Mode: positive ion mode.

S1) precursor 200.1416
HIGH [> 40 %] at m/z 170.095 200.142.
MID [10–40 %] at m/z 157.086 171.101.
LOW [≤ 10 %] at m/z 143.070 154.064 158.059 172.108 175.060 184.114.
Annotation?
Ion formula probably C14H18N+. Retention 4.1 min.
Ranked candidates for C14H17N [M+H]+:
  6-butan-2-yl-2-methylquinoline, CCC(C)c1ccc2nc(C)ccc2c1 (0.13)
  2-butan-2-yl-4-methylquinoline, CCC(C)c1cc(C)c2ccccc2n1 (0.07)
  something else (0.80)
Assigned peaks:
  170.095 C12H12N+ (C2H6 lost)
  200.142 C14H18N+ (precursor)

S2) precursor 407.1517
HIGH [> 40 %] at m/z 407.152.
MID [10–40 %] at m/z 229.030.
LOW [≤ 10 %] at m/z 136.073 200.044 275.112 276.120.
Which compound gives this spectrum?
Candidate ion formulas, none certain: C15H28NaO11+ 0.37. Precursor loses C5H8O4 to 275.112. Retention 0.5 min.

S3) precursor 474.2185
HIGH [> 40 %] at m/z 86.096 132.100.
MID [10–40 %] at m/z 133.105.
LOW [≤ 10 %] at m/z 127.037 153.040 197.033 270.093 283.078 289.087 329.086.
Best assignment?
Ion formula probably C18H36NO13+. This ion alone may not settle the call. Retention 0.4 min.
Assigned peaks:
  86.096 C5H12N+
  132.100 C6H14NO2+

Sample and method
Source given for the study: food metagenome
Mass spectrometer: maXis
Sample metadata: setting: solid material, frozen; material: Nutrition_bar_or_meal_replacement_bar_NFS; method: C18 reverse phase UHPLC, ESI positive, Bruker maXis impact HD; extract: ethanol-water (19:1); food category: food_source_complex
Data set: GFOP - Food - Beverage - Data set 1
